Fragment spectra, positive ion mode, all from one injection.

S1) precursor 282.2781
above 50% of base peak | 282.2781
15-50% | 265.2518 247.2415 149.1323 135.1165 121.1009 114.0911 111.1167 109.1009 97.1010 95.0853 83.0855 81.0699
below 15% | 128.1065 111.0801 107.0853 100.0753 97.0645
A weak lead: FA 18:1 amide, C18H35NO, [M+H]+. Elutes at 380 s.
Peak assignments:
m/z 282.2781 precursor
m/z 265.2518 C18H33O+ (loss of NH3)
m/z 247.2415 C18H31+ (loss of H2O + NH3)
m/z 149.1323 C11H17+
m/z 135.1165 C10H15+
m/z 128.1065 C7H14NO+
m/z 121.1009 C9H13+
m/z 114.0911 C6H12NO+
m/z 111.1167 C8H15+
m/z 111.0801 C7H11O+
m/z 109.1009 C8H13+
m/z 107.0853 C8H11+
m/z 100.0753 C5H10NO+
m/z 97.1010 C7H13+
m/z 97.0645 C6H9O+
m/z 95.0853 C7H11+
m/z 83.0855 C6H11+
m/z 81.0699 C6H9+

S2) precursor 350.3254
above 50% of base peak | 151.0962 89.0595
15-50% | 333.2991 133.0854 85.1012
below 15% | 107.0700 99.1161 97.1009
Tentatively 2-[2-(2-tridecoxyethoxy)ethoxy]ethanol, CCCCCCCCCCCCCOCCOCCOCCO or a related isomer (C19H40O4, [M+NH4]+). Likely class: Organooxygen compounds. Elutes at 370 s.
Possible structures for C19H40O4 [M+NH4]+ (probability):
2-[2-(2-tridecoxyethoxy)ethoxy]ethanol, CCCCCCCCCCCCCOCCOCCOCCO, p=0.57
none of these, p=0.43
Peak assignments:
m/z 333.2991 C19H41O4+ (loss of NH3)
m/z 151.0962 C6H15O4+
m/z 107.0700 C4H11O3+
m/z 85.1012 C6H13+

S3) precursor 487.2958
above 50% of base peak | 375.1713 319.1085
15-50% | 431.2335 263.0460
[M+H]+ of C29H43O4P; best candidate, uncertain: CC(C)(C)c1cc2c(c(C(C)(C)C)c1)OP(=O)(O)Oc1c(cc(C(C)(C)C)cc1C(C)(C)C)C2. Likely class: Organic phosphoric acids and derivatives. Elutes at 379 s.
Possible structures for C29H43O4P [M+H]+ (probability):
CC(C)(C)c1cc2c(c(C(C)(C)C)c1)OP(=O)(O)Oc1c(cc(C(C)(C)C)cc1C(C)(C)C)C2, p=0.54
CC(C)(C)c1ccc2c(C(C)(C)C)c1Cc1c(C(C)(C)C)ccc(c1C(C)(C)C)OP(=O)(O)O2, p=0.04
COP1(=O)Oc2c(cc(C(C)(C)C)cc2C(C)(C)C)-c2cc(C(C)(C)C)cc(C(C)(C)C)c2O1, p=0.04
CC(C)(C)c1cc2c(c(C(C)(C)C)c1)Cc1c(cc(C(C)(C)C)cc1C(C)(C)C)OP(=O)(O)O2, p=0.04
none of these, p=0.34
Peak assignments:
m/z 431.2335 C25H36O4P+ (loss of C4H8)
m/z 375.1713 C21H28O4P+
m/z 319.1085 C17H20O4P+
m/z 263.0460 C13H12O4P+

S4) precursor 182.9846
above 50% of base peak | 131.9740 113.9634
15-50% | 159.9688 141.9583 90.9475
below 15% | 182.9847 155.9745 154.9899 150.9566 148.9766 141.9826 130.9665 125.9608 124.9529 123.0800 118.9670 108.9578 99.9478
Likely inorganic or metal-containing ion. Elutes at 401 s.

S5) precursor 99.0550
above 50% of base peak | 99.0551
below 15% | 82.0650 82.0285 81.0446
C4H7N2O+; most likely C4H6N2O as [M+H]+. No structure assigned. Elutes at 392 s.

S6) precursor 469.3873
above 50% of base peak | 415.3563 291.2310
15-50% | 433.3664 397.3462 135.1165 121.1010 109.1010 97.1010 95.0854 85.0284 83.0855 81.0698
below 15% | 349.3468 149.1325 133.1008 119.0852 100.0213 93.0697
Ion formula probably C28H53O5+. Elutes at 402 s.
Peak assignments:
m/z 433.3664 C28H49O3+ (loss of 2 H2O)
m/z 415.3563 C28H47O2+ (loss of 3 H2O)
m/z 397.3462 C28H45O+ (loss of H8O4)
m/z 349.3468 C24H45O+
m/z 149.1325 C11H17+
m/z 135.1165 C10H15+
m/z 133.1008 C10H13+
m/z 121.1010 C9H13+
m/z 119.0852 C9H11+
m/z 109.1010 C8H13+
m/z 97.1010 C7H13+
m/z 95.0854 C7H11+
m/z 93.0697 C7H9+
m/z 85.0284 C4H5O2+
m/z 83.0855 C6H11+
m/z 81.0698 C6H9+

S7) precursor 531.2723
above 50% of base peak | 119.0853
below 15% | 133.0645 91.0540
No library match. Formula candidates: C33H39O6+, score 0.83. If right, neutral C33H38O6, [M+H]+. Assuming C33H39O6+: main product ions: 133.0645 C9H9O+, 119.0853 C9H11+. Elutes at 399 s.

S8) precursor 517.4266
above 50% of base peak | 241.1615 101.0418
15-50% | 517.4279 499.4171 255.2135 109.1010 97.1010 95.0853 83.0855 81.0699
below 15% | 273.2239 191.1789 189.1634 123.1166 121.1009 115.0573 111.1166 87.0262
C30H61O4S+; most likely C30H60O4S as [M+H]+. No structure assigned. Elutes at 379 s.
Peak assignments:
m/z 517.4279 precursor
m/z 499.4171 C30H59O3S+ (loss of H2O)
m/z 273.2239 C16H33OS+
m/z 255.2135 C16H31S+
m/z 241.1615 C14H25OS+
m/z 191.1789 C14H23+
m/z 189.1634 C14H21+
m/z 123.1166 C9H15+
m/z 121.1009 C9H13+
m/z 115.0573 C6H11S+
m/z 111.1166 C8H15+
m/z 109.1010 C8H13+
m/z 101.0418 C5H9S+
m/z 97.1010 C7H13+
m/z 95.0853 C7H11+
m/z 87.0262 C4H7S+
m/z 83.0855 C6H11+
m/z 81.0699 C6H9+

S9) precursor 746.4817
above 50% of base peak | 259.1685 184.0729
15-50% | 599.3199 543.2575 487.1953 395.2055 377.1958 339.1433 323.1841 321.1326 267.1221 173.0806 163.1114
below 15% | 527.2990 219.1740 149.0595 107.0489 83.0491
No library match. Formula: undetermined. Low-mass fragments fit 173.0806 C8H13O4+, 163.1114 C11H15O+, 107.0489 C7H7O+, 83.0491 C5H7O+. Elutes at 384 s.

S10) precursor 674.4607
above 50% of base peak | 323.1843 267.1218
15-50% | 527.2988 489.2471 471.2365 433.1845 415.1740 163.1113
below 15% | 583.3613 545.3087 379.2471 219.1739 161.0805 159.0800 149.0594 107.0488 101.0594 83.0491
Likely CC(C)(C)c1cc(CCC(=O)OCC(CO)(CO)COC(=O)CCc2cc(C(C)(C)C)c(O)c(C(C)(C)C)c2)cc(C(C)(C)C)c1O (C39H60O8, [M+NH4]+). Likely class: Benzene and substituted derivatives. Elutes at 387 s.
Possible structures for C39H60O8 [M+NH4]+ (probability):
CC(C)(C)c1cc(CCC(=O)OCC(CO)(CO)COC(=O)CCc2cc(C(C)(C)C)c(O)c(C(C)(C)C)c2)cc(C(C)(C)C)c1O, p=0.77
none of these, p=0.23
Peak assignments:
m/z 545.3087 C31H45O8+
m/z 489.2471 C27H37O8+
m/z 433.1845 C23H29O8+
m/z 379.2471 C22H35O5+
m/z 323.1843 C18H27O5+
m/z 267.1218 C14H19O5+
m/z 219.1739 C15H23O+ from *Cc1cc(C(C)(C)C)c(O)c(C(C)(C)C)c1
m/z 163.1113 C11H15O+
m/z 161.0805 C7H13O4+
m/z 149.0594 C9H9O2+
m/z 107.0488 C7H7O+ hydroxybenzyl
m/z 101.0594 C5H9O2+
m/z 83.0491 C5H7O+

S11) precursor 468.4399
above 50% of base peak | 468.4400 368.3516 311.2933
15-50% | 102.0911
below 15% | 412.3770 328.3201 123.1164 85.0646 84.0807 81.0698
Likely CCCCCCCCCCCCCCCCCC(=O)OCCN1C(C)(C)CC(O)CC1(C)C or a close isomer (C29H57NO3, [M+H]+). Likely class: Fatty Acyls. Elutes at 383 s.
Possible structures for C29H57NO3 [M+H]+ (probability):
CCCCCCCCCCCCCCCCCC(=O)OCCN1C(C)(C)CC(O)CC1(C)C, p=0.71
none of these, p=0.29
Peak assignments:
m/z 468.4400 precursor
m/z 368.3516 C23H46NO2+
m/z 328.3201 C20H42NO2+
m/z 311.2933 C20H39O2+
m/z 123.1164 C9H15+
m/z 102.0911 C5H12NO+
m/z 85.0646 C5H9O+
m/z 84.0807 C5H10N+

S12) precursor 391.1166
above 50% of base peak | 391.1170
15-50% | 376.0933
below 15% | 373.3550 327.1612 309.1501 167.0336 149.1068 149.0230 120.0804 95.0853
Ion formula probably C23H19O6+. Elutes at 374 s.
Peak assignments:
m/z 391.1170 precursor
m/z 376.0933 C22H16O6+•
m/z 149.0230 C8H5O3+

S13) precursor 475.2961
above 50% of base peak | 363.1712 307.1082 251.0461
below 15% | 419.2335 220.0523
[M+H]+ of C28H43O4P; best candidate, uncertain: bis(2,4-ditert-butylphenyl) hydrogen phosphate, CC(C)(C)c1ccc(OP(=O)(O)Oc2ccc(C(C)(C)C)cc2C(C)(C)C)c(C(C)(C)C)c1. Likely class: Organic phosphoric acids and derivatives. Elutes at 380 s.
Possible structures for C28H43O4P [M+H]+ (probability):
bis(2,4-ditert-butylphenyl) hydrogen phosphate, CC(C)(C)c1ccc(OP(=O)(O)Oc2ccc(C(C)(C)C)cc2C(C)(C)C)c(C(C)(C)C)c1, p=0.51
none of these, p=0.49
Peak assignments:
m/z 419.2335 C24H36O4P+ (loss of C4H8)
m/z 363.1712 C20H28O4P+
m/z 307.1082 C16H20O4P+
m/z 251.0461 C12H12O4P+

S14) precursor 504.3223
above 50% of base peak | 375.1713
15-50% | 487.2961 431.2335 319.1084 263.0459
[M+NH4]+ of C29H43O4P; best candidate, uncertain: CC(C)(C)c1cc2c(c(C(C)(C)C)c1)OP(=O)(O)Oc1c(cc(C(C)(C)C)cc1C(C)(C)C)C2. Elutes at 400 s.
Possible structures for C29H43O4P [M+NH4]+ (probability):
CC(C)(C)c1cc2c(c(C(C)(C)C)c1)OP(=O)(O)Oc1c(cc(C(C)(C)C)cc1C(C)(C)C)C2, p=0.63
none of these, p=0.37
Peak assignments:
m/z 487.2961 C29H44O4P+ (loss of NH3)
m/z 431.2335 C25H36O4P+ (loss of C4H11N)
m/z 375.1713 C21H28O4P+
m/z 319.1084 C17H20O4P+
m/z 263.0459 C13H12O4P+

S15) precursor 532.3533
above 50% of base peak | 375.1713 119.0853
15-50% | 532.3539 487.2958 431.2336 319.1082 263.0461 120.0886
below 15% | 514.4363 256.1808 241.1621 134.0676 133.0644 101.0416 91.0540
Ion formula probably C31H48NO6+. The selected precursor is its M+2 isotope peak. Elutes at 396 s.

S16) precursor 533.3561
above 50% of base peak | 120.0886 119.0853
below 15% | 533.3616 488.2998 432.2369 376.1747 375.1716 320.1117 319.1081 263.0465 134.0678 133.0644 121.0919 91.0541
Ion formula probably C30H49N2O6+. Another ion of the same compound would help confirm this. Elutes at 388 s.
Peak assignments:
m/z 533.3616 precursor
m/z 488.2998 C28H42NO6+ (loss of C2H7N)
m/z 432.2369 C24H34NO6+
m/z 376.1747 C20H26NO6+
m/z 320.1117 C16H18NO6+
m/z 133.0644 C9H9O+
m/z 119.0853 C9H11+

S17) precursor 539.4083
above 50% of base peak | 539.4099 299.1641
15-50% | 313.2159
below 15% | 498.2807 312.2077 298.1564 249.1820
Ion formula probably C30H60NaO4S+. Another ion of the same compound would help confirm this. Elutes at 382 s.
Peak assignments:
m/z 539.4099 precursor
m/z 313.2159 C16H34NaO2S+
m/z 299.1641 C14H28NaO3S+
m/z 249.1820 C14H26NaO2+

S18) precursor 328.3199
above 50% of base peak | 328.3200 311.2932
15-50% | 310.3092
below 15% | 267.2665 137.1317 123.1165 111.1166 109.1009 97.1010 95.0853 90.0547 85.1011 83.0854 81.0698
Likely NAE 18:0, CCCCCCCCCCCCCCCCCC(=O)NCCO or a close isomer (C20H41NO2, [M+H]+). Likely class: Organonitrogen compounds. Elutes at 390 s.
Possible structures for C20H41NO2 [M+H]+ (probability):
NAE 18:0, CCCCCCCCCCCCCCCCCC(=O)NCCO, p=0.82
none of these, p=0.18
Peak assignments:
m/z 328.3200 precursor
m/z 311.2932 C20H39O2+ (loss of NH3)
m/z 310.3092 C20H40NO+ (loss of H2O)
m/z 123.1165 C9H15+
m/z 109.1009 C8H13+
m/z 97.1010 C7H13+
m/z 95.0853 C7H11+
m/z 85.1011 C6H13+
m/z 83.0854 C6H11+
m/z 81.0698 C6H9+

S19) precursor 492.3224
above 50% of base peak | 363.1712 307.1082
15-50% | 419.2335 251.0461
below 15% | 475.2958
[M+NH4]+ of C28H43O4P; best candidate, uncertain: bis(2,4-ditert-butylphenyl) hydrogen phosphate, CC(C)(C)c1ccc(OP(=O)(O)Oc2ccc(C(C)(C)C)cc2C(C)(C)C)c(C(C)(C)C)c1. Likely class: Organic phosphoric acids and derivatives. Elutes at 380 s.
Possible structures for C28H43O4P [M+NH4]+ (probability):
bis(2,4-ditert-butylphenyl) hydrogen phosphate, CC(C)(C)c1ccc(OP(=O)(O)Oc2ccc(C(C)(C)C)cc2C(C)(C)C)c(C(C)(C)C)c1, p=0.64
bis(2,6-ditert-butylphenyl) hydrogen phosphate, CC(C)(C)c1cccc(C(C)(C)C)c1OP(=O)(O)Oc1c(C(C)(C)C)cccc1C(C)(C)C, p=0.04
bis(3,5-ditert-butylphenyl) hydrogen phosphate, CC(C)(C)c1cc(OP(=O)(O)Oc2cc(C(C)(C)C)cc(C(C)(C)C)c2)cc(C(C)(C)C)c1, p=0.03
none of these, p=0.29
Peak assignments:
m/z 475.2958 C28H44O4P+ (loss of NH3)
m/z 419.2335 C24H36O4P+ (loss of C4H11N)
m/z 363.1712 C20H28O4P+
m/z 307.1082 C16H20O4P+
m/z 251.0461 C12H12O4P+

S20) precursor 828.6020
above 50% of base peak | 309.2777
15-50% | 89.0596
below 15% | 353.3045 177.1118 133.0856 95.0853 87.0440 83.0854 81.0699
Tentatively CCCCCCCCC=CCCCCCCCC(=O)OCCOCCOCCOCCOCCOCCOCCOCCOCCOCCOCCOCCO or a related isomer (C42H82O14, [M+NH4]+). Elutes at 398 s.
Possible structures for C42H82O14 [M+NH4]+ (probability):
CCCCCCCCC=CCCCCCCCC(=O)OCCOCCOCCOCCOCCOCCOCCOCCOCCOCCOCCOCCO, p=0.68
none of these, p=0.32
Peak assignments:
m/z 309.2777 C20H37O2+
m/z 133.0856 C6H13O3+
m/z 89.0596 C4H9O2+

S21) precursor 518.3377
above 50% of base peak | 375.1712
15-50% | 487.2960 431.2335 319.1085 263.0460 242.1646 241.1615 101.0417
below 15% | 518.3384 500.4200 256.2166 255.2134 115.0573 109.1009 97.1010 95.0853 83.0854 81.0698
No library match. Formula: undetermined. Neutral losses: CH5N to 487.2960. Low-mass fragments fit 97.1010 C7H13+, 95.0853 C7H11+, 83.0854 C6H11+, 81.0698 C6H9+. Elutes at 381 s.

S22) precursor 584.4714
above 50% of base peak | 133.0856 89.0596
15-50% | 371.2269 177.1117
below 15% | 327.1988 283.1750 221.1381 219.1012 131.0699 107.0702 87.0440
Tentatively CCCCCCCCCCCCCCOCCOCCOCCOCCOCCOCCOCCOCCO or a related isomer (C30H62O9, [M+NH4]+). Elutes at 378 s.
Possible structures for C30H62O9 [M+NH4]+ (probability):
CCCCCCCCCCCCCCOCCOCCOCCOCCOCCOCCOCCOCCO, p=0.60
none of these, p=0.40
Peak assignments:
m/z 371.2269 C16H35O9+
m/z 219.1012 C13H15O3+
m/z 177.1117 C8H17O4+
m/z 133.0856 C6H13O3+
m/z 89.0596 C4H9O2+

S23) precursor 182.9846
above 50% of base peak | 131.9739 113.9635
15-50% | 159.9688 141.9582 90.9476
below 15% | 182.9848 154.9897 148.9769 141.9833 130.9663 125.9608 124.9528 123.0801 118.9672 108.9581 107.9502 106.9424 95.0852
Likely inorganic or metal-containing ion. Elutes at 376 s.

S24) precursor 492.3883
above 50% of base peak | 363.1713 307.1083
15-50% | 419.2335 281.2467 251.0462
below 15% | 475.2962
Ion formula probably C26H54NO7+. Some main peaks are unassigned, so the spectrum may be mixed. Elutes at 376 s.

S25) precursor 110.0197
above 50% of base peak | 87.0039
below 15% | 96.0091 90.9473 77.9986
Likely magnesium adduct ion: MgC2H4N3O+. Elutes at 370 s.

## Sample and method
Species: Homo sapiens
Instrument: Q Exactive
Sample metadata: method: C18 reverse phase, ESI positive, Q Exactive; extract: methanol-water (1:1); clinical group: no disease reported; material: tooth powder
Title: phase2 1000 teeth
